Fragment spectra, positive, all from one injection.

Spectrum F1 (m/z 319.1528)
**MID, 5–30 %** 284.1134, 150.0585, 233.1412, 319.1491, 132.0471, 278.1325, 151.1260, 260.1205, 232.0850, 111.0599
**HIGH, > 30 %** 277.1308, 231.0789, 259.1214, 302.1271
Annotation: Ion formula probably C14H19N6O3+. A better scan would help confirm this. Retention time: 173 s.

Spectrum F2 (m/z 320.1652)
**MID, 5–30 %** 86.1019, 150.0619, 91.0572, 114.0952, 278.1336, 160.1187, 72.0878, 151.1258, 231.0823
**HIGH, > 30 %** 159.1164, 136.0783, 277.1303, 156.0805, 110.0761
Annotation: Ion formula probably C13H26N3O4S+. A better scan would help confirm this. Retention time: 175 s.

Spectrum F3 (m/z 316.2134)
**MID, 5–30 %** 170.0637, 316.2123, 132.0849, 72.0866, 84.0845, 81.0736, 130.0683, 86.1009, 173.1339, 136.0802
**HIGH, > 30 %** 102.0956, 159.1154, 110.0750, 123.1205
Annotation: Ion formula probably C16H30NO5+. A better scan would help confirm this. Some main peaks are unassigned, so the spectrum may be mixed. Retention time: 177 s.

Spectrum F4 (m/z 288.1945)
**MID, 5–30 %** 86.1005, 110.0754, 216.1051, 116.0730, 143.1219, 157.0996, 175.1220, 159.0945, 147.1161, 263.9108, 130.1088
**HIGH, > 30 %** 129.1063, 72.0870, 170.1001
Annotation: Ion C13H26N3O4+, likely [M+H]+ of C13H25N3O4; structure open. Some main peaks are unassigned, so the spectrum may be mixed. Retention time: 179 s.

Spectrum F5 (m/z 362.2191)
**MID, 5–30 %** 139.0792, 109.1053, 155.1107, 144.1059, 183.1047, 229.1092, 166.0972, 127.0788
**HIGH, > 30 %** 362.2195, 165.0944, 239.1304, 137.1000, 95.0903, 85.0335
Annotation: Ion formula probably C17H32NO7+. Some main peaks are unassigned, so the spectrum may be mixed. Retention time: 179 s.

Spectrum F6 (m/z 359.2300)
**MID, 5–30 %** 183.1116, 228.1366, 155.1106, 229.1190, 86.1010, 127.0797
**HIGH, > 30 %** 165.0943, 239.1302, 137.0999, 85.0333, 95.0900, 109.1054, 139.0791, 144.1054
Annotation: Ion formula C16H31N4O5+; adduct and structure open. A better scan would help confirm this. Some main peaks are unassigned, so the spectrum may be mixed. Retention time: 180 s.

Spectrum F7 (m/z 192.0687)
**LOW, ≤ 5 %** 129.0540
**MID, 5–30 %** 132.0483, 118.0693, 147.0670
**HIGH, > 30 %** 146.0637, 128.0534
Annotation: [M+H]+ of C7H13NO3S; best candidate, uncertain: N-acetyl-dl-methionine, CSCCC(NC(C)=O)C(=O)O. Likely class: Carboxylic acids and derivatives. Retention time: 184 s.
Candidates for C7H13NO3S [M+H]+, with the chance of each: N-acetyl-dl-methionine, CSCCC(NC(C)=O)C(=O)O (52%); CC(=O)CNC(CCS)C(=O)O (5%); other (43%)

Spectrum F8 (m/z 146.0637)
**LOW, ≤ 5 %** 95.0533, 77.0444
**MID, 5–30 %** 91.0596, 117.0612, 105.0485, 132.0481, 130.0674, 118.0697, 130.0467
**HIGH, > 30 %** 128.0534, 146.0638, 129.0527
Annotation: Ion C6H12NOS+, likely [M+H]+ of C6H11NOS; structure open. A better scan would help confirm this. Retention time: 185 s.

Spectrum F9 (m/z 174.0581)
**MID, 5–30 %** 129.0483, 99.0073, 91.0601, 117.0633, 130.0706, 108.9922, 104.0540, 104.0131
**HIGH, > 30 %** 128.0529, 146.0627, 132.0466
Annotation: Ion formula probably C7H12NO2S+. This ion alone may not settle the call. Retention time: 186 s.

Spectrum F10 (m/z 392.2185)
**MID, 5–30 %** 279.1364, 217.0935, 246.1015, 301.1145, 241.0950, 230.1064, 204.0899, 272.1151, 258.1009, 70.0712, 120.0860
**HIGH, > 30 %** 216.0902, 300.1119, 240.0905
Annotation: Tentatively Ile-Pro-Tyr, CCC(C)C(N)C(=O)N1CCCC1C(=O)NC(Cc1ccc(O)cc1)C(=O)O or a related isomer (C20H29N3O5, [M+H]+). A better scan would help confirm this. Retention time: 188 s.
Candidates for C20H29N3O5 [M+H]+, with the chance of each: Ile-Pro-Tyr, CCC(C)C(N)C(=O)N1CCCC1C(=O)NC(Cc1ccc(O)cc1)C(=O)O (11%); Leu-Pro-Tyr, CC(C)CC(N)C(=O)N1CCCC1C(=O)NC(Cc1ccc(O)cc1)C(=O)O (3%); other (86%)

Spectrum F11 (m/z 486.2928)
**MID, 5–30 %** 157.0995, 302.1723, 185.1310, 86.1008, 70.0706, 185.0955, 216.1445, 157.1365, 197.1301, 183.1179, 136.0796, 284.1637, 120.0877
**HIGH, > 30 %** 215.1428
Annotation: Ion C22H40N5O7+, likely [M+H]+ of C22H39N5O7; structure open. Likely class: Polypeptides. A better scan would help confirm this. Retention time: 189 s.
Candidates for C22H39N5O7 [M+H]+, with the chance of each: CC(C)CC(N)C(=O)NC(C)C(=O)NC(CO)C(=O)N1CCCC1C(=O)NC(C(=O)O)C(C)C (in silico) (8%); CC(C)CC(NC(=O)C(C)N)C(=O)NC(CO)C(=O)N1CCCC1C(=O)NC(C(=O)O)C(C)C (in silico) (3%); other (89%)

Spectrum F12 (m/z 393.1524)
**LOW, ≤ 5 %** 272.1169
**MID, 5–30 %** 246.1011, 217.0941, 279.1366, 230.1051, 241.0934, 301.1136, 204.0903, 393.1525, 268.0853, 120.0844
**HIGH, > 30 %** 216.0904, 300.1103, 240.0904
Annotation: [M+H]+ of C16H20N6O6; best candidate, uncertain: COC(=O)NC(C(=O)OC)C(O)Cc1c(C)nc2n(C)c3nc[nH]c3c(=O)n12. Likely class: Carboxylic acids and derivatives. Retention time: 189 s.
Candidates for C16H20N6O6 [M+H]+, with the chance of each: COC(=O)NC(C(=O)OC)C(O)Cc1c(C)nc2n(C)c3nc[nH]c3c(=O)n12 (64%); COC(=O)NC(CC(O)c1c(C)nc2n(C)c3nc[nH]c3c(=O)n12)C(=O)OC (in silico) (3%); other (33%)

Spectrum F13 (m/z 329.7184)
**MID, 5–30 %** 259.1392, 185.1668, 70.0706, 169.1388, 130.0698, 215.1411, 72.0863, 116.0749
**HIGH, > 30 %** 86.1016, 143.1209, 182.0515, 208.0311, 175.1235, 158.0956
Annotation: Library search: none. Formula: undetermined. Retention time: 190 s.

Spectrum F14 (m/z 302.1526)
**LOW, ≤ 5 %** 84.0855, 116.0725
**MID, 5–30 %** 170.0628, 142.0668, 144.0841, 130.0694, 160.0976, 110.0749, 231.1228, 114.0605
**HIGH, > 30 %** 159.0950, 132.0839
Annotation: Ion formula probably C16H20N3O3+. A better scan would help confirm this. Some main peaks are unassigned, so the spectrum may be mixed. Retention time: 192 s.

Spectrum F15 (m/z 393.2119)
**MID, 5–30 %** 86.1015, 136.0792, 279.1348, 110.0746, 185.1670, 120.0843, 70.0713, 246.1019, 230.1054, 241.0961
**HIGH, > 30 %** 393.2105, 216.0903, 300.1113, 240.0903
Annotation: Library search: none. Formula: undetermined. Retention time: 192 s.

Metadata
Species: Mus musculus
Instrument: impact
This injection: infection phase: pre; method: LC-MS C18 positive ESI, maXis Impact; latitude and longitude as deposited: 32.84 N, 117.26 W; time: day 0 post-infection; extract: 50% methanol; treatment: Trypanosoma cruzi infection (CL+Luc); material: feces; health: Chagas disease (infected)
Keywords: Chagas, fecal, Trypanosoma cruzi
Repository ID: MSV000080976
